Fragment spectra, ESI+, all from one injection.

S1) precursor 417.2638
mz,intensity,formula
151.0401,132,C8H7O3+
163.0404,90,C9H7O3+
177.0192,62,C9H5O4+
195.0289,57,C9H7O5+
207.1019,92,C12H15O3+
219.0656,999,C12H11O4+
219.1018,247,C13H15O3+
220.0687,127,
221.0791,50,
273.1129,46,C16H17O4+
275.1285,334,C16H19O4+
276.1312,67,
ID: C25H37O5+; most likely C25H36O5 as [M+H]+. No structure assigned. Observed at 433 s.

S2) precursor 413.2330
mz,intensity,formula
191.0712,184,C11H11O3+
215.1058,270,
219.0658,999,C12H11O4+
219.1022,256,C13H15O3+
229.0863,162,C14H13O3+
231.0673,206,C13H11O4+
231.1011,187,
233.1168,158,
257.1176,189,C16H17O3+
269.1169,166,
275.1302,352,C16H19O4+
285.1147,156,C17H17O4+
287.1280,397,C17H19O4+
289.1075,176,C16H17O5+
299.1645,147,C19H23O3+
309.1492,161,C20H21O3+
327.1602,364,C20H23O4+ loss of C5H10O
345.1709,388,C20H25O5+ loss of C5H8
ID: C25H33O5+; most likely C25H32O5 as [M+H]+. No structure assigned. Observed at 431 s.

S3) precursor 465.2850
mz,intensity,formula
127.1117,150,C8H15O+
139.1130,187,C9H15O+
157.1233,180,C9H17O2+
167.0348,244,C8H7O4+
221.0823,284,C12H13O4+
223.0972,176,C12H15O4+
239.0919,999,C12H15O5+
240.0951,148,
275.1283,362,C16H19O4+
277.1427,127,
289.1440,286,C17H21O4+
293.1390,169,C16H21O5+
307.1549,485,C17H23O5+
308.1580,122,
325.1657,884,C17H25O6+
326.1678,159,
397.2234,144,C21H33O7+ loss of C5H8
400.1867,144,
ID: Tentative composition C26H41O7+. Observed at 432 s.

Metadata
Source given for the study: food fermentation metagenome
Acquired on: maXis
Preparation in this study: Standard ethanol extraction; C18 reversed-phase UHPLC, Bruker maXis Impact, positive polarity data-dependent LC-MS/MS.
Food description: Styrian Golding hops pellet
Dose: 10 uL injection
Material: Grain_mixtures_zoo_foods_other_plant
Method: maXis Impact, C18 RP-UHPLC, positive mode LC-MS/MS
Extract: ethanol
Data set: GFOP - Food - Plate4 fermented
MassIVE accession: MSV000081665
